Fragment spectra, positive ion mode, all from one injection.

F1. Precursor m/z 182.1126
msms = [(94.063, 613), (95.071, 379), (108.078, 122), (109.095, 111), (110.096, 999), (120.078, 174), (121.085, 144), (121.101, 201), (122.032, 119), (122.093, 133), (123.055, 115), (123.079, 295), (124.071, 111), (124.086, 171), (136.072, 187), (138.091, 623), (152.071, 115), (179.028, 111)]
Losses from the precursor: C2H6O to 136.072, C2H4O2 to 122.093. Fragments with one fitting formula: 121.085 C5H13O3+. No confident formula. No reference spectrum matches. Retention time: 3.5 min.

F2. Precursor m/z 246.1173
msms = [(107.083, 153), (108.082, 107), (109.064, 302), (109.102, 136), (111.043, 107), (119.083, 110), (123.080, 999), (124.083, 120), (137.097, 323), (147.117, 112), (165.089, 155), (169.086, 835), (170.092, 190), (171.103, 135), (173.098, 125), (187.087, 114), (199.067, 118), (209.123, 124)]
Fragments with one fitting formula: 109.102 C8H13+, 108.082 C7H10N+. No confident formula. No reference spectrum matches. Retention time: 3.9 min.

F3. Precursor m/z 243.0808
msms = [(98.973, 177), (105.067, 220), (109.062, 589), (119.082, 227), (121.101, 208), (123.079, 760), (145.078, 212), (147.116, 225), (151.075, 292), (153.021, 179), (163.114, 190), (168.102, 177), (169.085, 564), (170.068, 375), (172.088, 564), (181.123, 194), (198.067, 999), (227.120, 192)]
Losses from the precursor: HPO3 to 163.114. No confident formula. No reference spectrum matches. Retention time: 3.9 min.

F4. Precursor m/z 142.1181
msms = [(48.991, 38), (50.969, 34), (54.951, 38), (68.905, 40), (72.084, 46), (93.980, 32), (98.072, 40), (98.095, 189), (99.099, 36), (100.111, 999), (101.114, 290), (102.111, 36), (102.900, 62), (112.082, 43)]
Fragments with one fitting formula: 100.111 C6H14N+, 98.095 C6H12N+. No confident formula. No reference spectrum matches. Retention time: 3.7 min.

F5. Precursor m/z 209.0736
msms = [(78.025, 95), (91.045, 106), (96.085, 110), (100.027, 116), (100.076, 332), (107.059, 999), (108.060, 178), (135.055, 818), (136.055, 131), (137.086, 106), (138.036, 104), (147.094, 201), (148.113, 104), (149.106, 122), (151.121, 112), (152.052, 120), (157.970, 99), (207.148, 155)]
Formula candidates: C10H13N2OS+ (score 0.32, explains 50%). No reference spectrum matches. Retention time: 2.6 min.

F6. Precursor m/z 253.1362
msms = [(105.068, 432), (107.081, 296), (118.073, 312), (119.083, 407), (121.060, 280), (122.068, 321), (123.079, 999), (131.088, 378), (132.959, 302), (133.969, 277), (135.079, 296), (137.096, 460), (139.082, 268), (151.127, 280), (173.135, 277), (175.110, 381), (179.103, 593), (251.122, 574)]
Losses from the precursor: C6H10O4 to 107.081. No confident formula. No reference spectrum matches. Retention time: 4.3 min.

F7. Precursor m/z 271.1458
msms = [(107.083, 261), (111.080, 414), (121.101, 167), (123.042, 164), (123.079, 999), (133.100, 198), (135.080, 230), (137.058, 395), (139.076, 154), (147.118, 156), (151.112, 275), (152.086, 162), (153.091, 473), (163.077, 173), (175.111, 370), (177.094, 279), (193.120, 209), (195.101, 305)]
Formula candidates: C13H23N2O2S+ (score 0.29, explains 83%). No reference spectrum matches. Retention time: 4.2 min.

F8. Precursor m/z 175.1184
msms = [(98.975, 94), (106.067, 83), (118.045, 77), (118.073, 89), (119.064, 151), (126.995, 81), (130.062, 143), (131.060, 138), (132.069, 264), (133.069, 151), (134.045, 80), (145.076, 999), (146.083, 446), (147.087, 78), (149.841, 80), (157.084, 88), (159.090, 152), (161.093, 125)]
Losses from the precursor: C2H7N to 130.062. No confident formula. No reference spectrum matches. Retention time: 2.5 min.

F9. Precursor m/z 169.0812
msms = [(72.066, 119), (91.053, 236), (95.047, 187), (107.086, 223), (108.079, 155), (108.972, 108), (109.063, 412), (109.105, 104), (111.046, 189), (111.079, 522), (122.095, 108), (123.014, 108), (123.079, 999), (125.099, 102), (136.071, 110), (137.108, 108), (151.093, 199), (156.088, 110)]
Fragments with one fitting formula: 137.108 C8H13N2+. No confident formula. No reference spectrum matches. Retention time: 3.1 min.

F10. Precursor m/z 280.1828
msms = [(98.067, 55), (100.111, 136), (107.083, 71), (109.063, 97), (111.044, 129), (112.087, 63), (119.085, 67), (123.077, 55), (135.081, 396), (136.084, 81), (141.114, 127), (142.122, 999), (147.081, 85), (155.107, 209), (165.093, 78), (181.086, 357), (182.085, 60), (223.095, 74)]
Fragments with one fitting formula: 100.111 C6H14N+. No confident formula. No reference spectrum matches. Retention time: 3.7 min.

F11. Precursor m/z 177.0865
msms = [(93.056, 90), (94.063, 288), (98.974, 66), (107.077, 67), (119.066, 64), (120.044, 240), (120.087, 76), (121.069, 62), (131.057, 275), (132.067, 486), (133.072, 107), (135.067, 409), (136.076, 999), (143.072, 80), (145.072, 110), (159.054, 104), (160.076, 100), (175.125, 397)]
Losses from the precursor: CH3NO to 132.067. No confident formula. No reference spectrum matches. Retention time: 3.3 min.

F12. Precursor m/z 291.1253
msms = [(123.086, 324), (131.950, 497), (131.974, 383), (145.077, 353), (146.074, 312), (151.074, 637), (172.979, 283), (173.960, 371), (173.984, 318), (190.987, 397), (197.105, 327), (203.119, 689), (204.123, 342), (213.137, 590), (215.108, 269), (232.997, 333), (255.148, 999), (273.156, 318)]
Losses from the precursor: HCl to 255.148. Formula candidates: C16H20ClN2O+ (score 0.23, explains 50%). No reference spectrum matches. Retention time: 2.6 min.

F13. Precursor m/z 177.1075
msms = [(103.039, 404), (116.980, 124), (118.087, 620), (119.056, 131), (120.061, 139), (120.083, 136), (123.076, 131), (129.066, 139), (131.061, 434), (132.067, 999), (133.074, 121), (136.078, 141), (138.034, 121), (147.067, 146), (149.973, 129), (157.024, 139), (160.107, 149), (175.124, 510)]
Losses from the precursor: 3 H2O to 123.076. No confident formula. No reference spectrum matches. Retention time: 3.7 min.

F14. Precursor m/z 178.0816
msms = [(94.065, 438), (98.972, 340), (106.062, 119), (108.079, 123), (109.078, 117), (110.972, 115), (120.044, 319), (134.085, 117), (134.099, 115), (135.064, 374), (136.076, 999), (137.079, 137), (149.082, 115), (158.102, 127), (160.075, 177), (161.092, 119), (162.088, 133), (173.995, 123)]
No confident formula. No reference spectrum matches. Retention time: 3.3 min.

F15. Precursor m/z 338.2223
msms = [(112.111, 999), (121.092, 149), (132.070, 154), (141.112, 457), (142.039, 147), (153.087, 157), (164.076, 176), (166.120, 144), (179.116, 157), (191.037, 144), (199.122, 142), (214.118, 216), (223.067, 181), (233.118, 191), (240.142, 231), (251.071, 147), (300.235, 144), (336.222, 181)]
Tentative composition C19H29N3NaO+. This ion alone may not settle the call. Retention time: 4.2 min.

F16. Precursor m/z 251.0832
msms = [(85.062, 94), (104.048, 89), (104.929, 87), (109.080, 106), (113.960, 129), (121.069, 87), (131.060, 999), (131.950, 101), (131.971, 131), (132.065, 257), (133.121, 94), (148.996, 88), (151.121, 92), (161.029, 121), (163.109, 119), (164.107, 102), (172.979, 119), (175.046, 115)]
No confident formula. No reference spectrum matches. Retention time: 3.8 min.

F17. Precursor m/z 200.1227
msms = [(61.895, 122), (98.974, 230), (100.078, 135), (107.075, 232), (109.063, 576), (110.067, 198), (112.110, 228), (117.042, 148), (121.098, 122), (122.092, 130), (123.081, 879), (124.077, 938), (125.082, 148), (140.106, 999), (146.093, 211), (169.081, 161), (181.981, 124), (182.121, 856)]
Losses from the precursor: CH5N to 169.081, 3 H2O to 146.093. No confident formula. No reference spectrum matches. Retention time: 2.9 min.

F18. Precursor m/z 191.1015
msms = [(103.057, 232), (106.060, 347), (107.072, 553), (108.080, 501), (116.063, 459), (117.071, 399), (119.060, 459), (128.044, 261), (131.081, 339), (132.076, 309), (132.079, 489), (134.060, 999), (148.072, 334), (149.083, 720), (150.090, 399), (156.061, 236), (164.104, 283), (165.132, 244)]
Losses from the precursor: C2H4O2 to 131.081. No confident formula. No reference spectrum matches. Retention time: 4.1 min.

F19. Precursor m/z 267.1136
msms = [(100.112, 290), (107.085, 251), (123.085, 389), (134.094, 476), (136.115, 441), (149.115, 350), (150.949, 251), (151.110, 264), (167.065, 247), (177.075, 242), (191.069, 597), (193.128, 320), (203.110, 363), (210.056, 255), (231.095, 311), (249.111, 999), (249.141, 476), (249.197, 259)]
Losses from the precursor: 2 H2O to 231.095. Fragments with one fitting formula: 100.112 C6H14N+. No confident formula. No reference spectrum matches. Retention time: 3.2 min.

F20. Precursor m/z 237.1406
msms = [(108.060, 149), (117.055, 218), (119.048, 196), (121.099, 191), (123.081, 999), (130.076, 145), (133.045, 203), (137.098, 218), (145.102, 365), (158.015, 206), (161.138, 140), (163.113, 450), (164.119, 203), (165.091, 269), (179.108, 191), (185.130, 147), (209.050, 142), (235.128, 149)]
No confident formula. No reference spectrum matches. Retention time: 4.4 min.

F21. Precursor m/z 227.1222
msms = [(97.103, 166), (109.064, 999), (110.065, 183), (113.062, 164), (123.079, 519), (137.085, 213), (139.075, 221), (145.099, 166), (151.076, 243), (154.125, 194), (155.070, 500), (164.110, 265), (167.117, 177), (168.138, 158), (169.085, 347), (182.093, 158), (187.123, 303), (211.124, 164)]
No confident formula. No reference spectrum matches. Retention time: 3.2 min.

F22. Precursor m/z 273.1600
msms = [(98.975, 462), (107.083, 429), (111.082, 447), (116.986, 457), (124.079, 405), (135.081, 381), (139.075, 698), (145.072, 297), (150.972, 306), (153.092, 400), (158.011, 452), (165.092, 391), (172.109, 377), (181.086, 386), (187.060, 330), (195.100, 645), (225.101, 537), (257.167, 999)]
No confident formula. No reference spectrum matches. Retention time: 3.5 min.

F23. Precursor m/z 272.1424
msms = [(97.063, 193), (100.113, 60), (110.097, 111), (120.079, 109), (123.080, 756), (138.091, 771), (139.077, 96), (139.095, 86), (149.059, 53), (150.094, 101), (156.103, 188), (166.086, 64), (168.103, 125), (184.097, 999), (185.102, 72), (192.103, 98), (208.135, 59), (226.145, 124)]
Fragments with one fitting formula: 110.097 C7H12N+, 100.113 C6H14N+. No confident formula. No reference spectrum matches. Retention time: 3.4 min.

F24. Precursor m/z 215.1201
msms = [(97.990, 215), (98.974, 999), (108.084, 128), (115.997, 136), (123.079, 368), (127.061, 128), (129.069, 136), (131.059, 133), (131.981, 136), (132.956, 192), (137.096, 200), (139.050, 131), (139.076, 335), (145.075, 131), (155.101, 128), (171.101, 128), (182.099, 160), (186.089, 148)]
Losses from the precursor: C2H4O2 to 155.101. No confident formula. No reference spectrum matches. Retention time: 2.8 min.

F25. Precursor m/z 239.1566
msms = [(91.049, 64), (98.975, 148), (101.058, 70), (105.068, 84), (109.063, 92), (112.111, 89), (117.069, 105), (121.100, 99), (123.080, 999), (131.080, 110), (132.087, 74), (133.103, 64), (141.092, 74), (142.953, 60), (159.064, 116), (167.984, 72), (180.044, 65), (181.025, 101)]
Fragments with one fitting formula: 112.111 C7H14N+. No confident formula. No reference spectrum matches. Retention time: 4.3 min.

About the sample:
Acquired on: impact
Study design: Marine sea surface water and sea spray aerosol samples were collected over a period of weeks in a mesocosm-type study (CAICE). Surface water was extracted on C18 or carbon (CARB) solid-phase filters and compared with aerosol samples by LC-MS.
Preparation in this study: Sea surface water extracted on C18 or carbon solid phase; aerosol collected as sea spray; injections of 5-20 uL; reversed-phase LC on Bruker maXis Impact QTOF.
Method: injection 10 uL
Material: sea spray aerosol
Extract: aerosol headspace collection
Study: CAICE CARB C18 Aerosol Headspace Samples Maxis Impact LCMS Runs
